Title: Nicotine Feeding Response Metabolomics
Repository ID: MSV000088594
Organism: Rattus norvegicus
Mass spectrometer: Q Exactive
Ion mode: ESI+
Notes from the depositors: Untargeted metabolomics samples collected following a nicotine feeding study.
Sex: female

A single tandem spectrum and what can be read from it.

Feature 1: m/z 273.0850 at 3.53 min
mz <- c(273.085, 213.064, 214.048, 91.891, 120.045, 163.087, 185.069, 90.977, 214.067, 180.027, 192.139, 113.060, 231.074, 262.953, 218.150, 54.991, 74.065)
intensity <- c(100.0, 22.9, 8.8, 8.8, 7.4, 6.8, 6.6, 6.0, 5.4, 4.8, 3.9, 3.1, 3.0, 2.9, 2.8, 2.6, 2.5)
Ion formula probably C12H14N2NaO4+.
Peaks:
- 113.060: C6H9O2+
- 120.045: C7H6NO+
- 163.087: C9H11N2O+
- 180.027: C6H7NNaO4+
- 185.069: C9H10N2NaO+
- 213.064: C10H10N2NaO2+
- 214.048: C10H9NNaO3+
- 231.074: C10H12N2NaO3+
- 273.085: precursor
